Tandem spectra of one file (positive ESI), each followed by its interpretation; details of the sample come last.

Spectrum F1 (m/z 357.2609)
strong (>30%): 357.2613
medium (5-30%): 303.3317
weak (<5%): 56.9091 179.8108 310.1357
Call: The ion is C18H38NaO5+. This ion alone may not settle the call. Elutes at 5.8 min.

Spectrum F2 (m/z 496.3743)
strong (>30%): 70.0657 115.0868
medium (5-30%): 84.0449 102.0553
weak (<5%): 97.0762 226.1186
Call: Tentative composition C27H50N3O5+. Elutes at 5.9 min.
Fragment ions: 70.0657 C4H8N+ | 84.0449 C4H6NO+ | 102.0553 C4H8NO2+ | 115.0868 C5H11N2O+

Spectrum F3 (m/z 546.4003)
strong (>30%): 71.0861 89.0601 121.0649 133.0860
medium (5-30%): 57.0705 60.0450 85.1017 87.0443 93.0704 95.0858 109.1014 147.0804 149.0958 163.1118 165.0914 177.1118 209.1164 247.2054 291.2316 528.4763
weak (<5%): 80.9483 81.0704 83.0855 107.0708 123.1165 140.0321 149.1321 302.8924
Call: [M+NH4]+ of C29H52O8; best candidate, uncertain: CCCCCCCCCc1ccc(OCCOCCOCCOCCOCCOCCOCCO)cc1. Likely class: Phenol ethers. Elutes at 5.9 min.
Fragment ions: 57.0705 C4H9+ | 71.0861 C5H11+ | 85.1017 C6H13+ | 87.0443 C4H7O2+ | 93.0704 C7H9+ | 95.0858 C7H11+ | 109.1014 C8H13+ | 121.0649 C8H9O+ | 147.0804 C10H11O+ | 149.0958 C10H13O+ | 163.1118 C11H15O+ | 165.0914 C10H13O2+ | 247.2054 C17H27O+ | 291.2316 C19H31O2+
Chance of each structure for C29H52O8 [M+NH4]+: 0.53 CCCCCCCCCc1ccc(OCCOCCOCCOCCOCCOCCOCCO)cc1 | 0.09 CCCCCCC(C)(C)c1ccc(OCCOCCOCCOCCOCCOCCOCCO)cc1 | 0.04 CCC(C)CCC(CC)c1ccc(OCCOCCOCCOCCOCCOCCOCCO)cc1 | 0.34 other

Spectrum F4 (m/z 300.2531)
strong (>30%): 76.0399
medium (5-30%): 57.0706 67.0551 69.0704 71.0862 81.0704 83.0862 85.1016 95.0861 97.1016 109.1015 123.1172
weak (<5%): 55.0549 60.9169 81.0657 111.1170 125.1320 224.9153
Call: Likely formula C17H33NO3 ([M+H]+, ion C17H34NO3+). Likely class: Carboxylic acids and derivatives. Elutes at 5.9 min.
Fragment ions: 55.0549 C4H7+ | 57.0706 C4H9+ | 67.0551 C5H7+ | 69.0704 C5H9+ | 71.0862 C5H11+ | 76.0399 C2H6NO2+ | 81.0704 C6H9+ | 83.0862 C6H11+ | 85.1016 C6H13+ | 95.0861 C7H11+ | 97.1016 C7H13+ | 109.1015 C8H13+ (C9H21NO3 lost) | 111.1170 C8H15+ (C9H19NO3 lost) | 123.1172 C9H15+ (C8H19NO3 lost)
Chance of each structure for C17H33NO3 [M+H]+: 0.30 Gly-C15:0, CCCCCCCCCCCCCCC(=O)NCC(=O)O | 0.04 propan-2-yl 2-(dodecanoylamino)acetate, CCCCCCCCCCCC(=O)NCC(=O)OC(C)C | 0.66 other

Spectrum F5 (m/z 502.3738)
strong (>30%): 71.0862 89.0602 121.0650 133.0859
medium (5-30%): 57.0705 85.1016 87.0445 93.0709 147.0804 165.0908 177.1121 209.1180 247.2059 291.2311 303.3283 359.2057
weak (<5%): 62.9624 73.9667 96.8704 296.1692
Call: Tentatively CCCCCCCCCc1ccc(OCCOCCOCCOCCOCCOCCO)cc1 or a related isomer (C27H48O7, [M+NH4]+). Likely class: Benzene and substituted derivatives. Elutes at 5.9 min.
Fragment ions: 57.0705 C4H9+ | 71.0862 C5H11+ | 85.1016 C6H13+ | 87.0445 C4H7O2+ | 93.0709 C7H9+ | 121.0650 C8H9O+ | 147.0804 C10H11O+ | 165.0908 C10H13O2+ | 209.1180 C12H17O3+ | 247.2059 C17H27O+
Chance of each structure for C27H48O7 [M+NH4]+: 0.21 CCCCCCC(C)(C)c1ccc(OCCOCCOCCOCCOCCOCCO)cc1 | 0.14 CCCCCCCCCc1ccc(OCCOCCOCCOCCOCCOCCO)cc1 | 0.65 other

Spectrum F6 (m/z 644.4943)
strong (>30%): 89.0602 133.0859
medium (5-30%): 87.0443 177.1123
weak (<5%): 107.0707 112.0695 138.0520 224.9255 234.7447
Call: Likely formula C32H66O11 ([M+NH4]+, ion C32H70NO11+). Likely class: Organooxygen compounds. Elutes at 5.9 min.
Fragment ions: 87.0443 C4H7O2+ | 89.0602 C4H9O2+ | 133.0859 C6H13O3+ | 177.1123 C8H17O4+
Chance of each structure for C32H66O11 [M+NH4]+: 0.37 CCCCCCCCCCCCOCCOCCOCCOCCOCCOCCOCCOCCOCCOCCO | 0.06 CC(C)CC(C)CC(CC(C)C)OCCOCCOCCOCCOCCOCCOCCOCCOCCOCCO | 0.04 CCCCCCCCCCC(C)OCCOCCOCCOCCOCCOCCOCCOCCOCCOCCO (in silico) | 0.53 other

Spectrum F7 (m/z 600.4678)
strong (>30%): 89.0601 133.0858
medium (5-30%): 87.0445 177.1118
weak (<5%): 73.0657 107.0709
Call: [M+NH4]+ of C30H62O10; probably Polidocanol, CCCCCCCCCCCCOCCOCCOCCOCCOCCOCCOCCOCCOCCO or a near isomer. Likely class: Organooxygen compounds. Elutes at 5.9 min.
Fragment ions: 87.0445 C4H7O2+ | 89.0601 C4H9O2+ | 133.0858 C6H13O3+ | 177.1118 C8H17O4+
Chance of each structure for C30H62O10 [M+NH4]+: 0.88 Polidocanol, CCCCCCCCCCCCOCCOCCOCCOCCOCCOCCOCCOCCOCCO | 0.12 other

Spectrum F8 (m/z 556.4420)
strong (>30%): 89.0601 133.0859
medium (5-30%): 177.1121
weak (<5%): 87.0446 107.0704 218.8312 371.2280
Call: [M+NH4]+ of C28H58O9; probably Octaethylene glycol monododecyl ether, CCCCCCCCCCCCOCCOCCOCCOCCOCCOCCOCCOCCO or a near isomer. Likely class: Organooxygen compounds. Elutes at 5.9 min.
Fragment ions: 87.0446 C4H7O2+ | 89.0601 C4H9O2+ | 133.0859 C6H13O3+ | 177.1121 C8H17O4+ | 371.2280 C16H35O9+ (C12H27N lost)
Chance of each structure for C28H58O9 [M+NH4]+: 0.73 Octaethylene glycol monododecyl ether, CCCCCCCCCCCCOCCOCCOCCOCCOCCOCCOCCOCCO | 0.27 other

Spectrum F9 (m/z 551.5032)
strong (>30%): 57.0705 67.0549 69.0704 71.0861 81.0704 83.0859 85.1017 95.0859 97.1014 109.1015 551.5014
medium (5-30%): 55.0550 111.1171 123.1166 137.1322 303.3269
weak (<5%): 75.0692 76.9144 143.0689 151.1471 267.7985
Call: Tentative composition C35H67O4+. Elutes at 5.9 min.
Fragment ions: 55.0550 C4H7+ | 57.0705 C4H9+ | 67.0549 C5H7+ | 69.0704 C5H9+ | 71.0861 C5H11+ | 81.0704 C6H9+ | 83.0859 C6H11+ | 85.1017 C6H13+ | 95.0859 C7H11+ | 97.1014 C7H13+ | 109.1015 C8H13+ | 111.1171 C8H15+ | 123.1166 C9H15+ | 137.1322 C10H17+ | 551.5014 precursor

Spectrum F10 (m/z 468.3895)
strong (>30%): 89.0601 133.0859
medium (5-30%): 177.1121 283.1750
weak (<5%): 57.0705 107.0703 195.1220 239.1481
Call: Likely formula C24H50O7 ([M+NH4]+, ion C24H54NO7+). Likely class: Organooxygen compounds. Elutes at 5.9 min.
Fragment ions: 283.1750 C12H27O7+ (C12H27N lost)
Chance of each structure for C24H50O7 [M+NH4]+: 0.38 Hexaethylene glycol monododecyl ether, CCCCCCCCCCCCOCCOCCOCCOCCOCCOCCO | 0.05 CCCCCCCCCCC(C)OCCOCCOCCOCCOCCOCCO (in silico) | 0.57 other

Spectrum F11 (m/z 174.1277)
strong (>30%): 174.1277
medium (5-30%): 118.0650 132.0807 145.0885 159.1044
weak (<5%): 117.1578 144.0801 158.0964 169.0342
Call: [M+H]+ of C12H15N, probably 2,2,4-Trimethyl-1,2-dihydroquinoline, CC1=CC(C)(C)Nc2ccccc21. Likely class: Quinolines and derivatives. Elutes at 5.9 min.
Fragment ions: 118.0650 C8H8N+ (C4H8 lost) | 132.0807 C9H10N+ (C3H6 lost) | 144.0801 C10H10N+ (C2H6 lost) | 145.0885 C10H11N+• | 158.0964 C11H12N+ (CH4 lost) | 159.1044 C11H13N+• | 174.1277 precursor
Chance of each structure for C12H15N [M+H]+: 0.86 2,2,4-Trimethyl-1,2-dihydroquinoline, CC1=CC(C)(C)Nc2ccccc21 | 0.14 other

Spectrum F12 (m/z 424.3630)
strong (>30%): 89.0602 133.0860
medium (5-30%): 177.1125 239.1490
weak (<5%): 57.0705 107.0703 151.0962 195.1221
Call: [M+NH4]+ of C22H46O6; probably Laureth-5, CCCCCCCCCCCCOCCOCCOCCOCCOCCO or a near isomer. Likely class: Organooxygen compounds. Elutes at 5.9 min.
Fragment ions: 239.1490 C10H23O6+ (C12H27N lost)
Chance of each structure for C22H46O6 [M+NH4]+: 0.49 Laureth-5, CCCCCCCCCCCCOCCOCCOCCOCCOCCO | 0.17 CCCCCCCCCCC(C)OCCOCCOCCOCCOCCO | 0.09 CCCCCCCCCC(CC)OCCOCCOCCOCCOCCO | 0.04 CCCCCCCC(CCCC)OCCOCCOCCOCCOCCO | 0.21 other

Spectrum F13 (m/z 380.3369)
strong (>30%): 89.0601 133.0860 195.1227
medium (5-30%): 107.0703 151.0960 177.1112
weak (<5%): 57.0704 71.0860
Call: Tentatively 3,6,9,12-Tetraoxatetracosan-1-ol, CCCCCCCCCCCCOCCOCCOCCOCCO or a related isomer (C20H42O5, [M+NH4]+). Likely class: Organooxygen compounds. Elutes at 5.9 min.
Fragment ions: 107.0703 C4H11O3+ | 151.0960 C6H15O4+ | 195.1227 C8H19O5+ (C12H27N lost)
Chance of each structure for C20H42O5 [M+NH4]+: 0.69 3,6,9,12-Tetraoxatetracosan-1-ol, CCCCCCCCCCCCOCCOCCOCCOCCO | 0.09 2-[2-[2-(2-dodecan-2-yloxyethoxy)ethoxy]ethoxy]ethanol, CCCCCCCCCCC(C)OCCOCCOCCOCCO | 0.06 2-[2-[2-(2-dodecan-3-yloxyethoxy)ethoxy]ethoxy]ethanol, CCCCCCCCCC(CC)OCCOCCOCCOCCO | 0.16 other

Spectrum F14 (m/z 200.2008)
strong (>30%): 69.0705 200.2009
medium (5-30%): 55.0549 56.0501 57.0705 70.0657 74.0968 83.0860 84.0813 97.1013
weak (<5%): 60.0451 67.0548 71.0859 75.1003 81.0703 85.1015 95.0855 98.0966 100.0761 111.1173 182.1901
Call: Likely formula C12H25NO ([M+H]+, ion C12H26NO+). Elutes at 5.9 min.
Fragment ions: 55.0549 C4H7+ (C8H19NO lost) | 56.0501 C3H6N+ (C9H20O lost) | 57.0705 C4H9+ (C8H17NO lost) | 60.0451 C2H6NO+ (C10H20 lost) | 67.0548 C5H7+ (C7H19NO lost) | 69.0705 C5H9+ (C7H17NO lost) | 70.0657 C4H8N+ (C8H18O lost) | 71.0859 C5H11+ (C7H15NO lost) | 74.0968 C4H12N+ (C8H14O lost) | 81.0703 C6H9+ (C6H17NO lost) | 83.0860 C6H11+ (C6H15NO lost) | 84.0813 C5H10N+ (C7H16O lost) | 85.1015 C6H13+ (C6H13NO lost) | 95.0855 C7H11+ (C5H15NO lost) | 97.1013 C7H13+ (C5H13NO lost) | 98.0966 C6H12N+ (C6H14O lost) | 100.0761 C5H10NO+ (C7H16 lost) | 111.1173 C8H15+ (C4H11NO lost) | 182.1901 C12H24N+ (H2O lost) | 200.2009 precursor

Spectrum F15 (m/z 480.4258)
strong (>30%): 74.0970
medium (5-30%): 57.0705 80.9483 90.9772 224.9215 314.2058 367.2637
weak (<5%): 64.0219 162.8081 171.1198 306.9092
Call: Tentative composition C26H58NO6+. Likely class: Organooxygen compounds. A better scan would help confirm this. Elutes at 5.9 min.
Fragment ions: 57.0705 C4H9+

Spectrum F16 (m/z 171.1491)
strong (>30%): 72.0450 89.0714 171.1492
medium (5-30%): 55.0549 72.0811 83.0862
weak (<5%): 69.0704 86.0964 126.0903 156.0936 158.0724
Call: Likely formula C9H18N2O ([M+H]+, ion C9H19N2O+). Elutes at 5.9 min.
Fragment ions: 55.0549 C4H7+ (C5H12N2O lost) | 69.0704 C5H9+ (C4H10N2O lost) | 72.0450 C3H6NO+ (C6H13N lost) | 72.0811 C4H10N+ (C5H9NO lost) | 83.0862 C6H11+ (C3H8N2O lost) | 89.0714 C3H9N2O+ (C6H10 lost) | 171.1492 precursor
Chance of each structure for C9H18N2O [M+H]+: 0.28 3-Cyclohexyl-1,1-dimethylurea, CN(C)C(=O)NC1CCCCC1 | 0.72 other

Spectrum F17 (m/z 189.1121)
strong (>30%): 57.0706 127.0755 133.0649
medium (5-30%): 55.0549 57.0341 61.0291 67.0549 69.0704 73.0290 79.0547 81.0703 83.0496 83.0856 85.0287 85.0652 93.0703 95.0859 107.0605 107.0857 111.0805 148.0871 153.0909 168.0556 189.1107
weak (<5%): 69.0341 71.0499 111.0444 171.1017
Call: The ion is C9H17O4+. May be an in-source fragment. Elutes at 6.0 min.
Fragment ions: 55.0549 C4H7+ (C5H10O4 lost) | 57.0341 C3H5O+ (C6H12O3 lost) | 57.0706 C4H9+ (C5H8O4 lost) | 61.0291 C2H5O2+ (C7H12O2 lost) | 67.0549 C5H7+ (C4H10O4 lost) | 69.0341 C4H5O+ (C5H12O3 lost) | 69.0704 C5H9+ (C4H8O4 lost) | 73.0290 C3H5O2+ (C6H12O2 lost) | 79.0547 C6H7+ (C3H10O4 lost) | 81.0703 C6H9+ (C3H8O4 lost) | 83.0496 C5H7O+ (C4H10O3 lost) | 83.0856 C6H11+ (C3H6O4 lost) | 85.0287 C4H5O2+ (C5H12O2 lost) | 85.0652 C5H9O+ (C4H8O3 lost) | 93.0703 C7H9+ (C2H8O4 lost) | 95.0859 C7H11+ (C2H6O4 lost) | 107.0857 C8H11+ (CH6O4 lost) | 111.0444 C6H7O2+ (C3H10O2 lost) | 111.0805 C7H11O+ (C2H6O3 lost) | 127.0755 C7H11O2+ (C2H6O2 lost) | 153.0909 C9H13O2+ (2 H2O lost) | 171.1017 C9H15O3+ (H2O lost) | 189.1107 precursor

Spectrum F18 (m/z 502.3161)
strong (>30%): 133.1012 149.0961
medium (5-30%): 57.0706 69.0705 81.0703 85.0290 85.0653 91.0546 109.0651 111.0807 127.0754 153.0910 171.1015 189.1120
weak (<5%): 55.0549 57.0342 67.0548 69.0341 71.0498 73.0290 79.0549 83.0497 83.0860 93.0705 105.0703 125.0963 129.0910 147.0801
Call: [M+NH4]+ of C29H40O6, probably CCCc1ccc(C2OC(C(O)CO)C3OC(c4ccc(CCC)cc4)OC(CCC)C3O2)cc1. Likely class: Benzene and substituted derivatives. Elutes at 6.0 min.
Fragment ions: 57.0706 C4H9+ | 69.0341 C4H5O+ | 69.0705 C5H9+ | 81.0703 C6H9+ | 85.0290 C4H5O2+ | 85.0653 C5H9O+ | 91.0546 C7H7+ benzyl/tropylium | 109.0651 C7H9O+ | 111.0807 C7H11O+ | 127.0754 C7H11O2+ | 133.1012 C10H13+ | 149.0961 C10H13O+ | 153.0910 C9H13O2+ | 171.1015 C9H15O3+ | 189.1120 C9H17O4+
Chance of each structure for C29H40O6 [M+NH4]+: 0.81 CCCc1ccc(C2OC(C(O)CO)C3OC(c4ccc(CCC)cc4)OC(CCC)C3O2)cc1 | 0.19 other

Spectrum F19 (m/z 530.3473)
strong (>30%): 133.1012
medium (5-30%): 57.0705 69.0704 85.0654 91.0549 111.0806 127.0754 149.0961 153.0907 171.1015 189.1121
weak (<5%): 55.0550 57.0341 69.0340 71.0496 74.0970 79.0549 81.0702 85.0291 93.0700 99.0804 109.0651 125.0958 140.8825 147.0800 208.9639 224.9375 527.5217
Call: Likely formula C31H44O6 ([M+NH4]+, ion C31H48NO6+). Likely class: Benzene and substituted derivatives. Elutes at 6.0 min.
Fragment ions: 57.0341 C3H5O+ | 57.0705 C4H9+ | 69.0340 C4H5O+ | 69.0704 C5H9+ | 85.0654 C5H9O+ | 91.0549 C7H7+ | 111.0806 C7H11O+ | 127.0754 C7H11O2+ | 133.1012 C10H13+ | 147.0800 C10H11O+ | 149.0961 C10H13O+ | 153.0907 C9H13O2+ | 171.1015 C9H15O3+ | 189.1121 C9H17O4+

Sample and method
Organism: Bacillus subtilis
Instrument: Q Exactive HF
Preparation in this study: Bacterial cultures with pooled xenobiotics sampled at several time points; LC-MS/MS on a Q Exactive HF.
Sample: method: Q Exactive HF; time: time point 9
Study: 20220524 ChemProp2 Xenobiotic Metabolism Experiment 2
